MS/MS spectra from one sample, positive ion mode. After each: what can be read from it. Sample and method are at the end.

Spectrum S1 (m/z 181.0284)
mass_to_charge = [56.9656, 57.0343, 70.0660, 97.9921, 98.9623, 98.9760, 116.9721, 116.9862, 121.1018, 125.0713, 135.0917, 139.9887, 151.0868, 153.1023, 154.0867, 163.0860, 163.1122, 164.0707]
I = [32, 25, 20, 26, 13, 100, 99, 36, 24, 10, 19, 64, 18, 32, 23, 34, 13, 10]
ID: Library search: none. No formula scored well. RT 661 s.

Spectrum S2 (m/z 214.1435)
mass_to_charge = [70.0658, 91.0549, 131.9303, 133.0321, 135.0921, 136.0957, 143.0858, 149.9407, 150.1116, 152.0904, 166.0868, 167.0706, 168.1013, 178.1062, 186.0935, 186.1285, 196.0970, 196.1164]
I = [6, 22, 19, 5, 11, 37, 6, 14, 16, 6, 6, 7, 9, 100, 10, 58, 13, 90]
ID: Ion formula probably C11H20NO3+. RT 662 s.

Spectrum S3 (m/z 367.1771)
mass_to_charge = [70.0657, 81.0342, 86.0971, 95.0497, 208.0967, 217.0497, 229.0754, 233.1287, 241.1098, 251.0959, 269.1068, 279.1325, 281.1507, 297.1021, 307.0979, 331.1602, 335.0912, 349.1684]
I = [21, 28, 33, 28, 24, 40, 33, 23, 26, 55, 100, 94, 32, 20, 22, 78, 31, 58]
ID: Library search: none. No formula scored well. Precursor loses H2O to 349.1684. Small ions: 95.0497 C6H7O+, 86.0971 C5H12N+, 81.0342 C5H5O+, 70.0657 C4H8N+. Commonly read as 86.0971 (leucine or isoleucine immonium), 70.0657 (proline immonium), though other structures fit. RT 663 s.

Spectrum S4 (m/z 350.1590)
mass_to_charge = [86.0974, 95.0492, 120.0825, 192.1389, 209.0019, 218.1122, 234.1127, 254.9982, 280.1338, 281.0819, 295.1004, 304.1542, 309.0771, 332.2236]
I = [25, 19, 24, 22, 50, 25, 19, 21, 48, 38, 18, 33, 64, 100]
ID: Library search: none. No formula scored well. Precursor loses CH2O2 to 304.1542. Small ions: 95.0492 C6H7O+. RT 663 s.

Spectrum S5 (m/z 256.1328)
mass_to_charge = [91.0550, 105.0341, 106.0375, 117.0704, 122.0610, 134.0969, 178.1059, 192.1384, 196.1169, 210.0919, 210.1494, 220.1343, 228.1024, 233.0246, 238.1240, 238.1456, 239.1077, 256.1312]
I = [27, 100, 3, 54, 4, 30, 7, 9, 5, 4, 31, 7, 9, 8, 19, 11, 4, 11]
ion = ["C7H7+", "C7H5O+", "", "C9H9+", "C7H8NO+", "C9H12N+", "", "", "", "", "", "", "C14H14NO2+ loss of C2H4", "", "C16H16NO+ loss of H2O", "", "", ""]
ID: Tentatively N-Benzoyl-L-phenylalaninol, O=C(NC(CO)Cc1ccccc1)c1ccccc1 (C16H17NO2, [M+H]+). RT 664 s.
Candidates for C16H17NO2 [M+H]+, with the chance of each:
  53% N-Benzoyl-L-phenylalaninol, O=C(NC(CO)Cc1ccccc1)c1ccccc1
  47% other

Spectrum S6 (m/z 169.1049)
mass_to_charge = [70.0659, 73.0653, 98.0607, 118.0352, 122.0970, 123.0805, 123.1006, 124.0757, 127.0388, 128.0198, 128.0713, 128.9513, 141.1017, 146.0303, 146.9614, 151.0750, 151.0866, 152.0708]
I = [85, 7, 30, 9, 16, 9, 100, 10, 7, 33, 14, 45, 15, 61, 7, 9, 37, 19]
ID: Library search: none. No formula scored well. Precursor loses CH2O2 to 123.1006. Small ions: 70.0659 C4H8N+. Commonly read as 70.0659 (proline immonium), though other structures fit. RT 665 s.

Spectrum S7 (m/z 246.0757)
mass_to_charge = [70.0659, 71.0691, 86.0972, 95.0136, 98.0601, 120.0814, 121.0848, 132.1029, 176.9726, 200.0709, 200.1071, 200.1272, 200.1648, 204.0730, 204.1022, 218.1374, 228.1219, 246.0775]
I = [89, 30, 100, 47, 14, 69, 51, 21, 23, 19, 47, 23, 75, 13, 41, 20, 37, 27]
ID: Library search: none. No formula scored well. Precursor loses CH2O2 to 200.0709. Small ions: 132.1029 C6H14NO2+, 120.0814 C8H10N+, 98.0601 C5H8NO+, 95.0136 C5H3O2+, 86.0972 C5H12N+, 70.0659 C4H8N+. Commonly read as 120.0814 (phenylalanine immonium), 86.0972 (leucine or isoleucine immonium), 70.0659 (proline immonium), though other structures fit. RT 665 s.

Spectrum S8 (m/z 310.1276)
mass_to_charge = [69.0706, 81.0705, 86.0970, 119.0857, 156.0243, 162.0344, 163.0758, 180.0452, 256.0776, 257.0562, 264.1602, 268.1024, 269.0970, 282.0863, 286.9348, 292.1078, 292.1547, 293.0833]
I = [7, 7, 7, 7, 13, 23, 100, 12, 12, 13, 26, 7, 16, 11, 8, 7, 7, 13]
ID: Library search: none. Ranked ion formulas (unconfirmed): C15H20NO6+ 0.16. Small ions: 119.0857 C9H11+, 86.0970 C5H12N+, 81.0705 C6H9+, 69.0706 C5H9+. RT 665 s.

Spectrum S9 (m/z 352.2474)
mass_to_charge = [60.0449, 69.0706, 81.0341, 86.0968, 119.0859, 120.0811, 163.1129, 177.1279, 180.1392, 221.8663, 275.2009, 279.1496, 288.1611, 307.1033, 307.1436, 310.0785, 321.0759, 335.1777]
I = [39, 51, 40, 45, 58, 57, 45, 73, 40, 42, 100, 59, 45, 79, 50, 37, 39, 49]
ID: Ion formula probably C20H34NO4+. RT 666 s.

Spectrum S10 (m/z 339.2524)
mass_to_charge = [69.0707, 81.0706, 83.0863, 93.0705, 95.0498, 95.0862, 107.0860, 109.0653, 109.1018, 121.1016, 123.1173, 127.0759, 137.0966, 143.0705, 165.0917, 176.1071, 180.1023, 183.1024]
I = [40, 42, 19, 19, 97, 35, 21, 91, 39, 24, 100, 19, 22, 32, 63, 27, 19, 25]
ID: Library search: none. No formula scored well. Small ions: 143.0705 C7H11O3+, 137.0966 C9H13O+, 127.0759 C7H11O2+, 123.1173 C9H15+, 121.1016 C9H13+, 109.1018 C8H13+, 109.0653 C7H9O+, 107.0860 C8H11+, 95.0862 C7H11+, 95.0498 C6H7O+, 93.0705 C7H9+, 83.0863 C6H11+, 81.0706 C6H9+, 69.0707 C5H9+. RT 667 s.

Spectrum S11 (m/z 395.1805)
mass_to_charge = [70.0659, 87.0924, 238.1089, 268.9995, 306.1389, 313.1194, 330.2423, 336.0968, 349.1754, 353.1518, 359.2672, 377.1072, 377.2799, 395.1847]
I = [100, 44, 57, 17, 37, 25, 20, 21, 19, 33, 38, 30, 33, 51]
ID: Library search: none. Ranked ion formulas (unconfirmed): C19H27N2O7+ 0.31. Small ions: 87.0924 C4H11N2+, 70.0659 C4H8N+. Commonly read as 70.0659 (proline immonium), though other structures fit. RT 670 s.

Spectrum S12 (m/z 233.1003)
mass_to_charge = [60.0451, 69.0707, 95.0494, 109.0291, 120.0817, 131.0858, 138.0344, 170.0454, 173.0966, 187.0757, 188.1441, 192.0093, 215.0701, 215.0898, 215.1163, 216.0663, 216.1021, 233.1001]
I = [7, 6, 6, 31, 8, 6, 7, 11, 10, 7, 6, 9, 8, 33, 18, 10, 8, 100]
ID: Ion formula probably C13H14NO3+. The selected precursor is its M+1 isotope peak. RT 671 s.

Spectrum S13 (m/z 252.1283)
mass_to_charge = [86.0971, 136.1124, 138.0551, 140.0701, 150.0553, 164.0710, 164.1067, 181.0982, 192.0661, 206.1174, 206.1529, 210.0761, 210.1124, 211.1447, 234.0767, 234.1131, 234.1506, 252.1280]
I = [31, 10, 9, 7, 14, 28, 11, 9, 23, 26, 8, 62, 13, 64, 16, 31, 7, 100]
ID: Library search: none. No formula scored well. Small ions: 136.1124 C9H14N+, 86.0971 C5H12N+. Commonly read as 86.0971 (leucine or isoleucine immonium), though other structures fit. RT 671 s.

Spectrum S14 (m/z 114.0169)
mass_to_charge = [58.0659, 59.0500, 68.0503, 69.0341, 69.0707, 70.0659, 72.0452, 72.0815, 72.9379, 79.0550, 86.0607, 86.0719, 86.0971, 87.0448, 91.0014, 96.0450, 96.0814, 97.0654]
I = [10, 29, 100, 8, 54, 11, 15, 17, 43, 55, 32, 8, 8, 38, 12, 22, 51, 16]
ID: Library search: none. No formula scored well. RT 673 s.

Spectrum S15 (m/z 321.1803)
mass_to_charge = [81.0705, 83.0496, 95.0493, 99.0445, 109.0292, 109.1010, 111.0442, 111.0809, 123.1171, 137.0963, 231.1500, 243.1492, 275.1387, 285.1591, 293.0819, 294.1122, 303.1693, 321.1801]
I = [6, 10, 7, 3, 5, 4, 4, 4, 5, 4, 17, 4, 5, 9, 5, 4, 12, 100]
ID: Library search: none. No formula scored well. Precursor loses C2H6O to 275.1387. Small ions: 137.0963 C9H13O+, 123.1171 C9H15+, 111.0809 C7H11O+, 111.0442 C6H7O2+, 109.0292 C6H5O2+, 99.0445 C5H7O2+, 95.0493 C6H7O+, 83.0496 C5H7O+, 81.0705 C6H9+. RT 673 s.

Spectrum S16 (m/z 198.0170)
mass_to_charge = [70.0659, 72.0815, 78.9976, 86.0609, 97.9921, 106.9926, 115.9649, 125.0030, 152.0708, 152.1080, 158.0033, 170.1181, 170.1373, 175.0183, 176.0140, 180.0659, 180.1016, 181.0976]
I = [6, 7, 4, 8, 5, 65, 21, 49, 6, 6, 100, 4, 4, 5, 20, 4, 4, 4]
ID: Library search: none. No formula scored well. Small ions: 86.0609 C4H8NO+. RT 673 s.

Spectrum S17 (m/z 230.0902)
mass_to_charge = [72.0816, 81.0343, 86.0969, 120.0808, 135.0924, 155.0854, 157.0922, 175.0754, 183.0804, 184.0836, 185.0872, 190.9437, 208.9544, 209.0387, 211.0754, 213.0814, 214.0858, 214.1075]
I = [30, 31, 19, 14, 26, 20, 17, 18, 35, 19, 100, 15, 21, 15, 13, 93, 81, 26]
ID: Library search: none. No formula scored well. Small ions: 135.0924 C8H11N2+, 120.0808 C8H10N+, 81.0343 C5H5O+, 72.0816 C4H10N+. RT 674 s.

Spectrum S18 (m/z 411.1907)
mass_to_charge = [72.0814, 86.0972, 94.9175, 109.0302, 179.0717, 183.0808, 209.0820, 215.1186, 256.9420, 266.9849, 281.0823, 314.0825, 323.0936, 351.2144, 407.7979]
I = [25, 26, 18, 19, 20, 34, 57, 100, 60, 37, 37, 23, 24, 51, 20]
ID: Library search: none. No formula scored well. Small ions: 86.0972 C5H12N+, 72.0814 C4H10N+. Commonly read as 86.0972 (leucine or isoleucine immonium), though other structures fit. RT 674 s.

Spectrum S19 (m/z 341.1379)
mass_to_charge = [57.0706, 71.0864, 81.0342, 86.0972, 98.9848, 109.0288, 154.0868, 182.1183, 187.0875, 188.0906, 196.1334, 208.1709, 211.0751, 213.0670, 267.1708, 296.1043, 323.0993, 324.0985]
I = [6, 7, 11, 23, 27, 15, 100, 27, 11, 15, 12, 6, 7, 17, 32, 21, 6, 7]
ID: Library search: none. No formula scored well. Small ions: 154.0868 C8H12NO2+, 109.0288 C6H5O2+, 86.0972 C5H12N+, 81.0342 C5H5O+, 71.0864 C5H11+, 57.0706 C4H9+. Commonly read as 86.0972 (leucine or isoleucine immonium), though other structures fit. RT 675 s.

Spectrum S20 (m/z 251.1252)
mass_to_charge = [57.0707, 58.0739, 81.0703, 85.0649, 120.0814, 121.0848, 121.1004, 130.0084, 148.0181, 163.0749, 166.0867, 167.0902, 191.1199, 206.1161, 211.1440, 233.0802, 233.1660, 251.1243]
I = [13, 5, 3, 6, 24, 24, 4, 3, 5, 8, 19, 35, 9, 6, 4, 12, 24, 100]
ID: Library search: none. No formula scored well. Small ions: 85.0649 C5H9O+, 81.0703 C6H9+, 57.0707 C4H9+. RT 675 s.

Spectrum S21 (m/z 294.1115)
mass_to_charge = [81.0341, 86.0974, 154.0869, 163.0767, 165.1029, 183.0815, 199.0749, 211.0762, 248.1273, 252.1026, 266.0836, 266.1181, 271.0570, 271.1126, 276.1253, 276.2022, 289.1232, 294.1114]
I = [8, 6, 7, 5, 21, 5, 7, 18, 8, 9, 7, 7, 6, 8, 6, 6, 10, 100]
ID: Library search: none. No formula scored well. Precursor loses CO to 266.1181, C2H2O to 252.1026. Small ions: 165.1029 C9H13N2O+, 154.0869 C8H12NO2+, 81.0341 C5H5O+. RT 675 s.

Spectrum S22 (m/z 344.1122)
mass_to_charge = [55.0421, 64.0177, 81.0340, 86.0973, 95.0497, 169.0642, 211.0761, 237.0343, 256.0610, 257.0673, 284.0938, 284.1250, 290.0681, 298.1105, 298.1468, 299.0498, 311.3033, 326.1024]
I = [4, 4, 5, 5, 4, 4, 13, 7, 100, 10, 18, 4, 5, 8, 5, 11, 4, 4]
ion = ["", "C4H2N+", "C5H5O+", "", "C6H7O+", "", "C14H11O2+", "", "C14H10NO4+ loss of C4H8O2", "", "C16H14NO4+ loss of C2H4O2", "", "C14H12NO6+ loss of C4H6", "", "", "", "", ""]
ID: Ion formula probably C18H18NO6+. RT 676 s.

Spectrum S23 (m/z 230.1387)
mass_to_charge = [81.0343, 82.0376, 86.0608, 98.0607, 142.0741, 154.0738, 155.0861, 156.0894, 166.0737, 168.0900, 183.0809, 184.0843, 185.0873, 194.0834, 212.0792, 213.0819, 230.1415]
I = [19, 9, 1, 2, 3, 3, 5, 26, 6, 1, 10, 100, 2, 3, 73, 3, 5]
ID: Ion formula probably C11H20NO4+. This spectrum alone may not be enough to confirm it. Much of the strong signal is not assigned to this ion. RT 677 s.

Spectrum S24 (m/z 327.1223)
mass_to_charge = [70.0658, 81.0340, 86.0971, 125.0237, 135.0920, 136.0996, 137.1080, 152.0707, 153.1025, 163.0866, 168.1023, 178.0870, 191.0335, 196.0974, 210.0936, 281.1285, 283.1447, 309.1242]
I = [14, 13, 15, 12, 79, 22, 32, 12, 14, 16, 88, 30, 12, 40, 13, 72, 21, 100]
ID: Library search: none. No formula scored well. Small ions: 153.1025 C8H13N2O+, 137.1080 C8H13N2+, 135.0920 C8H11N2+, 125.0237 C6H5O3+, 86.0971 C5H12N+, 81.0340 C5H5O+, 70.0658 C4H8N+. Commonly read as 86.0971 (leucine or isoleucine immonium), though other structures fit. RT 678 s.

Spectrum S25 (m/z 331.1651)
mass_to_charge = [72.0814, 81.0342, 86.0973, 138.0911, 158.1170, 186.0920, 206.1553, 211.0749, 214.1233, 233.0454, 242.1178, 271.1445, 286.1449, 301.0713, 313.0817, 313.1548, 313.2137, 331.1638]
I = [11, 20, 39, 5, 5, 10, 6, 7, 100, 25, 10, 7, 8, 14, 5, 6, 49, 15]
ion = ["C4H10N+", "C5H5O+", "C5H12N+", "C8H12NO+", "", "C12H12NO+", "C13H20NO+", "", "C14H16NO+", "", "C15H16NO2+ loss of C3H7NO2", "C16H19N2O2+ loss of C2H4O2", "C17H20NO3+ loss of CH3NO", "", "", "", "", "C18H23N2O4+ precursor"]
ID: Likely formula C18H22N2O4 ([M+H]+, ion C18H23N2O4+). RT 679 s.
Candidates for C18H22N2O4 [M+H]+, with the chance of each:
  5% CC(Cc1c[nH]c2ccc3c(c12)CCCO3)NC(=O)CCC(=O)O (in silico)
  5% Cn1cc(CCNC(=O)CCC(=O)O)c2c3c(ccc21)OCCC3 (in silico)
  90% other

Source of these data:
Source given for the study: cereal vinegar sediment (food)
Mass spectrometer: Q Exactive HF-X
Extract: 80% methanol
Material: cereal vinegar sediment
Method: positive mode, HSS T3, Q Exactive HF-X
Data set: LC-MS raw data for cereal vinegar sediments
Tags: cereal vinegar sediment, LC-MS
